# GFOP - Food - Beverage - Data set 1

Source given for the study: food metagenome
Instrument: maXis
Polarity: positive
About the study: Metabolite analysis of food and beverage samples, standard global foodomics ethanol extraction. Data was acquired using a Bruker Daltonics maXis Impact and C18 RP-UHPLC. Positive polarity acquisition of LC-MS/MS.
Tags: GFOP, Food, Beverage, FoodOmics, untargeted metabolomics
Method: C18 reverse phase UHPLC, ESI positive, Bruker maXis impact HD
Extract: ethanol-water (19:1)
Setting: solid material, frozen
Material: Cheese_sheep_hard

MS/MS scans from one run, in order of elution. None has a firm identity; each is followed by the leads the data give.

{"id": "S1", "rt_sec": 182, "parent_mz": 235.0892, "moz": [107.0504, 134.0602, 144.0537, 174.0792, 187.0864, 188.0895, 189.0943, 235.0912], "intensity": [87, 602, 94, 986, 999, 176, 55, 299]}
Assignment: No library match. Tentative formulas, best first: C12H15N2OS+ (69% of fragment height). Top candidate: [M+H]+ of C12H14N2OS. Assuming C12H15N2OS+: peaks explained: 187.0864 C11H11N2O+, 134.0602 C8H8NO+. Precursor loses CH4S to 187.0864.

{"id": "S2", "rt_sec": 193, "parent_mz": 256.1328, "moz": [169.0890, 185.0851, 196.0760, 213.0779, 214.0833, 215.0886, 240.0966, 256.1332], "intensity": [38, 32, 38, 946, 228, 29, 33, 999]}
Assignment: Ion C16H18NO2+, likely [M+H]+ of C16H17NO2; structure open. Confidence 0.87.
Peaks:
- m/z 256.1332 precursor
- m/z 213.0779 C13H11NO2+•

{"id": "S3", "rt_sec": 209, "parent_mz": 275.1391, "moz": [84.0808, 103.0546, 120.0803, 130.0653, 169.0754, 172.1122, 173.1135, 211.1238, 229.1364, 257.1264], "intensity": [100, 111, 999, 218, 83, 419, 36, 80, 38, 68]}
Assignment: Best ion formula, uncertain: C15H19N2O3+. This spectrum alone may not be enough to confirm it. Confidence 0.62.
Peaks:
- m/z 211.1238 C14H15N2+ loss of CH2O2 + H2O
- m/z 172.1122 C12H14N+
- m/z 169.0754 C11H9N2+
- m/z 130.0653 C9H8N+
- m/z 120.0803 C8H10N+
- m/z 103.0546 C8H7+
- m/z 84.0808 C5H10N+

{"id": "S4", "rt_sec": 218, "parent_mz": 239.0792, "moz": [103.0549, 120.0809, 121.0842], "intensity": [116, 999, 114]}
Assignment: Ion C12H12N2NaO2+, likely [M+Na]+ of C12H12N2O2; structure open. This ion alone may not settle the call. Confidence 0.78.
Peaks:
- m/z 120.0809 C8H10N+
- m/z 103.0549 C8H7+

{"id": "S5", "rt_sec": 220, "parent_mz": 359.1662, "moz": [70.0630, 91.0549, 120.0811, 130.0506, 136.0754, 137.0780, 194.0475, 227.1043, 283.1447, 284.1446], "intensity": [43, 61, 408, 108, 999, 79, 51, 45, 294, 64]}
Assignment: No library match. No confident formula. Small ions: 130.0506 C5H8NO3+, 120.0811 C8H10N+, 91.0549 C7H7+. Often a marker: 120.0811 (phenylalanine immonium); isomers are possible.

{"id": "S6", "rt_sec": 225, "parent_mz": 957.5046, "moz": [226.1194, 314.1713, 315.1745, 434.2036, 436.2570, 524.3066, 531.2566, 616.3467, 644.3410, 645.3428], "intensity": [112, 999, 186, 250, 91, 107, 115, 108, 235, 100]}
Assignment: Ion C45H69N10O13+, likely [M+H]+ of C45H68N10O13; structure open. Confidence 0.74.
Peaks:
- m/z 226.1194 C10H16N3O3+

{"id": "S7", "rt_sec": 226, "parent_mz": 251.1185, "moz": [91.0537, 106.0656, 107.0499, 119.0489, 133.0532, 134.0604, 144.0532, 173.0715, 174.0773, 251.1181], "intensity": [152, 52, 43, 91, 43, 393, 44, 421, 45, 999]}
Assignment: Likely Arborine, Cn1c(Cc2ccccc2)nc(=O)c2ccccc21 (C16H14N2O, [M+H]+). Likely class: Diazanaphthalenes. Confidence 0.78.
Peaks:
- m/z 251.1181 precursor
- m/z 173.0715 C10H9N2O+ loss of C6H6
- m/z 134.0604 C8H8NO+
- m/z 133.0532 C8H7NO+•
- m/z 119.0489 C8H7O+
- m/z 107.0499 C7H7O+
- m/z 106.0656 C7H8N+
- m/z 91.0537 C7H7+ benzyl/tropylium
Structure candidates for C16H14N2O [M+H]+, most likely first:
- Arborine, Cn1c(Cc2ccccc2)nc(=O)c2ccccc21 0.78
- 2-benzyl-6-methyl-3H-quinazolin-4-one, Cc1ccc2nc(Cc3ccccc3)[nH]c(=O)c2c1 0.06
- 2-benzyl-8-methyl-3H-quinazolin-4-one, Cc1cccc2c(=O)[nH]c(Cc3ccccc3)nc12 0.06
- other 0.10

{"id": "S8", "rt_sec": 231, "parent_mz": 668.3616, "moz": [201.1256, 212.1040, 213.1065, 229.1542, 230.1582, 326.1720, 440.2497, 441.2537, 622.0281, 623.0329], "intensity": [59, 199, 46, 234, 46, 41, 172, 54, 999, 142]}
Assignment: Ion C30H50N7O10+, likely [M+H]+ of C30H49N7O10; structure open. Much of the strong signal is not assigned to this ion.

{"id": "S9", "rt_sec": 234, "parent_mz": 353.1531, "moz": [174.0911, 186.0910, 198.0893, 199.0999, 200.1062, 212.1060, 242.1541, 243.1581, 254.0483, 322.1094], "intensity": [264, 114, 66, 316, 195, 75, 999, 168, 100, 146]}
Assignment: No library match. Tentative formulas, best first: C20H22ClN4+ (82% of fragment height); C17H25N2O4S+ (88% of fragment height).

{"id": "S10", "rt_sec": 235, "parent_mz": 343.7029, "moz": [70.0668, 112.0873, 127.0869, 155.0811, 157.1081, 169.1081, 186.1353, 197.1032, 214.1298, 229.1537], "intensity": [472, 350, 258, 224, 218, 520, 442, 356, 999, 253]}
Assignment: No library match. No confident formula. Small ions: 127.0869 C6H11N2O+.

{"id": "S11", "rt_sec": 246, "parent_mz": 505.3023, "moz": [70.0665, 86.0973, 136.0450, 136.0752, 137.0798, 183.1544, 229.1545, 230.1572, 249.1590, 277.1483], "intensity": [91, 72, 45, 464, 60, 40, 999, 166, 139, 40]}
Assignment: Tentatively CCC(C)C(NC(=O)C1CCCN1C(=O)C(NC(=O)C(N)Cc1ccc(O)cc1)C(C)CC)C(=O)O or a related isomer (C26H40N4O6, [M+H]+). Confidence 0.53.
Peaks:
- m/z 249.1590 C14H21N2O2+
- m/z 229.1545 C11H21N2O3+
- m/z 136.0752 C8H10NO+
- m/z 86.0973 C5H12N+

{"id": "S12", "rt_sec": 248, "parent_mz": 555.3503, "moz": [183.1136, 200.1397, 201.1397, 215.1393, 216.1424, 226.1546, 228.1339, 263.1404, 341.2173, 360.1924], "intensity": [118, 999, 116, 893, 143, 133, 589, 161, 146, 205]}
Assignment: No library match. No confident formula.

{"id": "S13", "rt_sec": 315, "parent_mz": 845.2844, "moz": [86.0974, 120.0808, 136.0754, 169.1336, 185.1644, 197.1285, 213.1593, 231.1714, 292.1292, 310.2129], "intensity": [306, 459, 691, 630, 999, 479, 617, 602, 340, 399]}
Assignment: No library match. No confident formula. Small ions: 120.0808 C8H10N+, 86.0974 C5H12N+. Often a marker: 120.0808 (phenylalanine immonium), 86.0974 (leucine or isoleucine immonium); isomers are possible.

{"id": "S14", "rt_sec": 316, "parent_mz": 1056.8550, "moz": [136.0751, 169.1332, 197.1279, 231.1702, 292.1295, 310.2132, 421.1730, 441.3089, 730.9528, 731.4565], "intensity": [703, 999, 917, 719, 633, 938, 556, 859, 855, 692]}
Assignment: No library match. No confident formula.

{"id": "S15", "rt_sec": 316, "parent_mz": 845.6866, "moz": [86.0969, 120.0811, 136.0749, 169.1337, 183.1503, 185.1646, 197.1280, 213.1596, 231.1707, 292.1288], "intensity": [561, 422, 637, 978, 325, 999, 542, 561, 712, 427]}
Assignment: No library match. No confident formula. Small ions: 120.0811 C8H10N+, 86.0969 C5H12N+. Often a marker: 120.0811 (phenylalanine immonium), 86.0969 (leucine or isoleucine immonium); isomers are possible.

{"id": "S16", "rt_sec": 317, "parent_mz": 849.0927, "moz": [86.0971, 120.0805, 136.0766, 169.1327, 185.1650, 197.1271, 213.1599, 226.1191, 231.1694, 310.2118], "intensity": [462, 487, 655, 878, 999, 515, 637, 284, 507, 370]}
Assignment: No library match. No confident formula. Small ions: 136.0766 C8H10NO+, 120.0805 C8H10N+, 86.0971 C5H12N+. Often a marker: 136.0766 (tyrosine immonium), 120.0805 (phenylalanine immonium), 86.0971 (leucine or isoleucine immonium); isomers are possible.

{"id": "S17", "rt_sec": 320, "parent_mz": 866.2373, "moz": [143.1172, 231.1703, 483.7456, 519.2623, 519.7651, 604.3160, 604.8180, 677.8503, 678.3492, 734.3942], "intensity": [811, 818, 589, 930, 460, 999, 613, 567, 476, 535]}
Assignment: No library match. No confident formula.

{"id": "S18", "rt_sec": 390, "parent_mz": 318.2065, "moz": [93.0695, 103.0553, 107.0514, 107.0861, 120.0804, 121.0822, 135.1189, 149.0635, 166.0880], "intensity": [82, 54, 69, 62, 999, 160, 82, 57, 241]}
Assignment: Best ion formula, uncertain: C19H28NO3+. This spectrum alone may not be enough to confirm it. Confidence 0.67.
Peaks:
- m/z 120.0804 C8H10N+
- m/z 107.0861 C8H11+
- m/z 103.0553 C8H7+
- m/z 93.0695 C7H9+

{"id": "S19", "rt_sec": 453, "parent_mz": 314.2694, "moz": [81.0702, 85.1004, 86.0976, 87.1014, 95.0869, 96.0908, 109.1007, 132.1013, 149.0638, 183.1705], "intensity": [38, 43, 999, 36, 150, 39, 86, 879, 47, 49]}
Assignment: Best ion formula, uncertain: C18H36NO3+. This ion alone may not settle the call.

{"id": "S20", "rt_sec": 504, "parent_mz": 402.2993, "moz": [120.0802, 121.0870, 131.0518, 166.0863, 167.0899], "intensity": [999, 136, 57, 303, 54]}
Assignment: Tentatively the lipid FA 16:1 amide of phenylalanine (C25H39NO3, [M+H]+). Confidence 0.70.
Peaks:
- m/z 166.0863 C9H12NO2+
- m/z 121.0870 C5H13O3+
- m/z 120.0802 C8H10N+
